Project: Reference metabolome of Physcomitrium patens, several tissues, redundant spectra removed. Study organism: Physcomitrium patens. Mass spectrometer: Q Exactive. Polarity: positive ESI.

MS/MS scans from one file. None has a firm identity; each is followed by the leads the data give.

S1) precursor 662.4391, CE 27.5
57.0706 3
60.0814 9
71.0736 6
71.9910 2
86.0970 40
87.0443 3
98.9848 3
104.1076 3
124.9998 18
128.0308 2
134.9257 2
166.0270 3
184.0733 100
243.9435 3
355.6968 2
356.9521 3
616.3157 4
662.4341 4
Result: Fragment formulas: 184.0733 C5H15NO4P+, 124.9998 C2H6O4P+, 86.0970 C5H12N+, 60.0814 C3H10N+. Likely the lipid PS O-28:2 (C34H64NO9P, [M+H]+). Estimated probability 0.70.

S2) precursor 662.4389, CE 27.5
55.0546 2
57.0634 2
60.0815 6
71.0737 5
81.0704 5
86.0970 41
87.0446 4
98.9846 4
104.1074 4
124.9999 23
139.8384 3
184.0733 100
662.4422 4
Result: Peaks explained: 184.0733 C5H15NO4P+, 86.0970 C5H12N+. Likely the lipid PS O-28:2 (C34H64NO9P, [M+H]+). Estimated probability 0.71.

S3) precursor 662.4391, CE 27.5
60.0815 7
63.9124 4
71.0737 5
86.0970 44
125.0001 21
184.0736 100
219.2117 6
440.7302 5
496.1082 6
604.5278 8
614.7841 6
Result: Fragments: 184.0736 C5H15NO4P+, 86.0970 C5H12N+. Likely the lipid PS O-28:2 (C34H64NO9P, [M+H]+). Estimated probability 0.70.

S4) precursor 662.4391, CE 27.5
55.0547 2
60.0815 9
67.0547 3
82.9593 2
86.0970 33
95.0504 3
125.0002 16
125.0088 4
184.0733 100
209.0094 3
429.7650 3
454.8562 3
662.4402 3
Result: Peaks explained: 184.0733 C5H15NO4P+, 86.0970 C5H12N+. Likely the lipid PS O-28:2 (C34H64NO9P, [M+H]+). Estimated probability 0.71.

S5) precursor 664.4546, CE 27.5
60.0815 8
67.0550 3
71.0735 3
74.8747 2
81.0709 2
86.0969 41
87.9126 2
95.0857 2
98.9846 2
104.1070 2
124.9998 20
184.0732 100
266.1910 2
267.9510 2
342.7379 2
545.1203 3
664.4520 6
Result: Likely the lipid PC 26:1;O (C34H66NO9P, [M+H]+). Estimated probability 0.78.

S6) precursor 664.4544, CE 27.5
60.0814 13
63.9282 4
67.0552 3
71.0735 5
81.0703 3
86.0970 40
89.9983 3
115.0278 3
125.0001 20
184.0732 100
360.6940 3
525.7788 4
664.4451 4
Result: Assigned ions: 184.0732 C5H15NO4P+, 125.0001 C2H6O4P+, 86.0970 C5H12N+. Likely the lipid PC 26:1;O (C34H66NO9P, [M+H]+). Estimated probability 0.77.

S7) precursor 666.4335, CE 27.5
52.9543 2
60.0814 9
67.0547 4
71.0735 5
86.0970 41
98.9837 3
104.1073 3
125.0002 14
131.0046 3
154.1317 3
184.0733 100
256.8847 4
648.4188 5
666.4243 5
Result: Fragments: 184.0733 C5H15NO4P+, 125.0002 C2H6O4P+, 86.0970 C5H12N+, 60.0814 C3H10N+. A weak lead: PC 25:1;O2, C33H64NO10P, [M+H]+. Estimated probability 0.70.

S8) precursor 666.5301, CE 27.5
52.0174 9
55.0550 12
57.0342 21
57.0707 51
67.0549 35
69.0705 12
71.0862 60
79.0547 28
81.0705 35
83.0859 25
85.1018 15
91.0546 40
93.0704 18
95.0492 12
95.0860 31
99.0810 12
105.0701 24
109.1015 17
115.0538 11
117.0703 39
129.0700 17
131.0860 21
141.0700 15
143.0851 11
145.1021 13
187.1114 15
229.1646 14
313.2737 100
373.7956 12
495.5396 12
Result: Fragments: 313.2737 C19H37O3+, 91.0546 C7H7+, 71.0862 C5H11+, 57.0707 C4H9+. Ion formula probably C39H72NO7+.

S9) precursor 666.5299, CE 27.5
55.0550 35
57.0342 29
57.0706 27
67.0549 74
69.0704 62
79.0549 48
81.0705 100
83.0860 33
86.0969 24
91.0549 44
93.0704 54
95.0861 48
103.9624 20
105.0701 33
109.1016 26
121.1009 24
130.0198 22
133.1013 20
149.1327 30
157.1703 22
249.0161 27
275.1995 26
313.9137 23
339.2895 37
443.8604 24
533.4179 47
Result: Fragments: 81.0705 C6H9+, 69.0704 C5H9+, 67.0549 C5H7+. Ion formula probably C39H72NO7+. Estimated probability 0.50.

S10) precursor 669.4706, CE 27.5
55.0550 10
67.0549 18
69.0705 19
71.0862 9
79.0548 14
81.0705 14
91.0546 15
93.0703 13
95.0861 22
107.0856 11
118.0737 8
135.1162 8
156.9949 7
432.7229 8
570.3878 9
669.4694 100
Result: Ion formula probably C39H66NaO7+. The call may need more than this one scan. Estimated probability 0.61.

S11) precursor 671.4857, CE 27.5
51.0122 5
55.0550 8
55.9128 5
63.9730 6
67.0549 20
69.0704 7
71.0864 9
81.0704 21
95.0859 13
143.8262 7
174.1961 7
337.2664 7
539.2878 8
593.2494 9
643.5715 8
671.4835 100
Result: Low-mass fragments fit 95.0859 C7H11+, 81.0704 C6H9+, 69.0704 C5H9+, 67.0549 C5H7+. Ranked ion formulas (unconfirmed): C34H72O10P+ (40% of fragment height).

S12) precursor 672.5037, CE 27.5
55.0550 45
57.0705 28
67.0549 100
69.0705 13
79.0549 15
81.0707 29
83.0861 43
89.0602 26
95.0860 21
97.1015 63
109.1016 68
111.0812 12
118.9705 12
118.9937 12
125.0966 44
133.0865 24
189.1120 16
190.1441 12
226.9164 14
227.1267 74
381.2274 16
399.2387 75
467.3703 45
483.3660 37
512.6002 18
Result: Ion formula probably C37H70NO9+.

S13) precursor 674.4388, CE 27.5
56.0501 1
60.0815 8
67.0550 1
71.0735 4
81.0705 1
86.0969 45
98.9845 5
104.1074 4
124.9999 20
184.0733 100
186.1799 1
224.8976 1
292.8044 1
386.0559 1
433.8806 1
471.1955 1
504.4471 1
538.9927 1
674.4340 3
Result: Peaks explained: 184.0733 C5H15NO4P+, 86.0969 C5H12N+. Ion formula probably C35H65NO9P+. Likely class: Glycerophospholipids. Estimated probability 0.90.

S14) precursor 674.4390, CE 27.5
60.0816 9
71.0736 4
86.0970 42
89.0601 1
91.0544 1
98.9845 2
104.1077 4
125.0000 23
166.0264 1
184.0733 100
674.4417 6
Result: Main product ions: 184.0733 C5H15NO4P+, 125.0000 C2H6O4P+, 86.0970 C5H12N+, 60.0816 C3H10N+. Ion formula probably C35H65NO9P+. Likely class: Glycerophospholipids. Estimated probability 0.90.

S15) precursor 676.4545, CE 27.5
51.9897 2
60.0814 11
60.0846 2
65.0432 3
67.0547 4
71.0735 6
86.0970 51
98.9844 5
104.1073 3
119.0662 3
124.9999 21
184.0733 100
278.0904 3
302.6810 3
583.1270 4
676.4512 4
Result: Assigned ions: 184.0733 C5H15NO4P+, 124.9999 C2H6O4P+, 86.0970 C5H12N+, 60.0814 C3H10N+. Ion formula probably C35H67NO9P+.
